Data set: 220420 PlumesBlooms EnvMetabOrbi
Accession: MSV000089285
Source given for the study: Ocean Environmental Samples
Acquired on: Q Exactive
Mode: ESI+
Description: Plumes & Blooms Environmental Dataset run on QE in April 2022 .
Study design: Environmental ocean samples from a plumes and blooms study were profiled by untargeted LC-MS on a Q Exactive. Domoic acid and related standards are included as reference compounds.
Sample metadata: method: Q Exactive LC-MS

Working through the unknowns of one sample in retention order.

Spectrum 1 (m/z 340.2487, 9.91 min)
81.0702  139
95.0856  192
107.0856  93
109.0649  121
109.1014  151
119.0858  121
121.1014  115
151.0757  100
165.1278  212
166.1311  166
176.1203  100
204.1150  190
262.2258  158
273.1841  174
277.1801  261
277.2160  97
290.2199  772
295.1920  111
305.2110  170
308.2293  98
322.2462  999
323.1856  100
Tentative composition C19H34NO4+.

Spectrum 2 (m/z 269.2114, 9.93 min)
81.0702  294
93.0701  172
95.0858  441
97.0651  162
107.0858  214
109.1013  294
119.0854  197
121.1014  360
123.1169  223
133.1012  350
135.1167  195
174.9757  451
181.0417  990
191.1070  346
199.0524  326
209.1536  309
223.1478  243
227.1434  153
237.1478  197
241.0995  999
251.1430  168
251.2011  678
Ion C16H29O3+, likely [M+H]+ of C16H28O3; structure open. Estimated probability 0.82.
Fragment ions: 251.2011 C16H27O2+ loss of H2O; 209.1536 C13H21O2+ loss of C3H8O; 135.1167 C10H15+; 133.1012 C10H13+; 123.1169 C9H15+; 121.1014 C9H13+; 119.0854 C9H11+; 109.1013 C8H13+; 107.0858 C8H11+; 97.0651 C6H9O+; 95.0858 C7H11+; 93.0701 C7H9+; 81.0702 C6H9+

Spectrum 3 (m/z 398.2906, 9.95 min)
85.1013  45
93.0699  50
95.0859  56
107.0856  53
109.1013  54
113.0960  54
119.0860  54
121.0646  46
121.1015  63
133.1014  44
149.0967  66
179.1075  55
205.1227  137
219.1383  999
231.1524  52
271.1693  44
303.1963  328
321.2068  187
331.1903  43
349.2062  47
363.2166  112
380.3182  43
Ion formula C22H40NO5+; adduct and structure open. A better scan would help confirm this. Much of the strong signal is not assigned to this ion.
